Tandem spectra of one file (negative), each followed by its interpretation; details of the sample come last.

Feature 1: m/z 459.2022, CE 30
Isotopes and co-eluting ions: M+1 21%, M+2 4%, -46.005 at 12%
STRONG (above 50% of base peak): [59.0138 [C2H3O2-], 237.1497 [C14H21O3-]]
MEDIUM (15-50%): [61.9883, 72.9931 [C2HO3-], 87.0087 [C3H3O3-], 97.0661 [C6H9O-], 113.0607 [C6H9O2-]]
WEAK (below 15%): [57.0344 [C3H5O-], 71.0138 [C3H3O2-], 73.0296 [C3H5O2-], 87.0453 [C4H7O2-], 89.0246 [C3H5O3-], 99.0450 [C5H7O2-], 127.0405 [C6H7O3-], 127.0766 [C7H11O2-], 129.0560 [C6H9O3-], 143.0704 [C7H11O3-], 427.0546]
Result: Tentative composition C25H31O8-. A better scan would help confirm this. Observed at 1.2 min.

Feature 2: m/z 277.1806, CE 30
STRONG (above 50% of base peak): [59.0140 [C2H3O2-], 277.1822 [C17H25O3- precursor]]
MEDIUM (15-50%): [50.9681, 121.0297 [C7H5O2-], 217.1101]
Result: Likely formula C17H26O3 ([M-H]-, ion C17H25O3-). Observed at 1.2 min.

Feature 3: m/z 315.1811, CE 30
STRONG (above 50% of base peak): [59.0138 [C2H3O2-]]
MEDIUM (15-50%): [87.0087 [C3H3O3-], 163.0345]
WEAK (below 15%): [65.9437, 132.0712, 137.9757, 217.0733, 245.7388]
Result: The ion is C16H27O6-. A better scan would help confirm this. The spectrum may be mixed. Observed at 1.2 min.

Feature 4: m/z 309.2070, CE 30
STRONG (above 50% of base peak): [59.0138 [C2H3O2-]]
MEDIUM (15-50%): [249.0986, 291.0907]
WEAK (below 15%): [197.9546, 291.1973 [C18H27O3-], 292.0913, 309.2100 [C18H29O4- precursor]]
Result: Tentative composition C18H29O4-. The spectrum may be mixed. Observed at 1.2 min.

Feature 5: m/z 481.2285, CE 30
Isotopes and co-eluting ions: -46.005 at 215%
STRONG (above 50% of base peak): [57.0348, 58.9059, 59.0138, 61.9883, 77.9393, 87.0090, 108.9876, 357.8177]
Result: Tentative composition C21H37O12-. This ion alone may not settle the call. Observed at 1.2 min.

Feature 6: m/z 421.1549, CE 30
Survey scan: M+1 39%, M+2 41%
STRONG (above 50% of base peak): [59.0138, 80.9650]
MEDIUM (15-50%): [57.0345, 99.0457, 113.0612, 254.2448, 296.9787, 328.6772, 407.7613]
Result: Candidate ion formulas, none certain: C19H25N4O5S- (56% of fragment height). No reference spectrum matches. Observed at 1.2 min.

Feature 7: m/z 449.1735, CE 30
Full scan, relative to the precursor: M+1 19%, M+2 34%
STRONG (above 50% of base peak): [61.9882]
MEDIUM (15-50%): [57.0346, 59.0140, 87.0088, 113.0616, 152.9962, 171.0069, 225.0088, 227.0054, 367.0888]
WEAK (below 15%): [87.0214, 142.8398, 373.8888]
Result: Tentative composition C24H30ClO6-. This ion alone may not settle the call. Observed at 1.2 min.

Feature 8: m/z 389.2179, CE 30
STRONG (above 50% of base peak): [59.0138 [C2H3O2-]]
MEDIUM (15-50%): [87.0089 [C3H3O3-], 329.1641, 389.2167 [C19H33O8- precursor]]
WEAK (below 15%): [57.0347 [C3H5O-], 97.0661 [C6H9O-], 113.0281]
Result: Tentative composition C19H33O8-. The spectrum may be mixed. Observed at 1.2 min.

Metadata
MS platform: Thermo Orbitrap ID-X Tribrid
Run type: pooled QC
Method: negative mode lipidomics, C18
Sample: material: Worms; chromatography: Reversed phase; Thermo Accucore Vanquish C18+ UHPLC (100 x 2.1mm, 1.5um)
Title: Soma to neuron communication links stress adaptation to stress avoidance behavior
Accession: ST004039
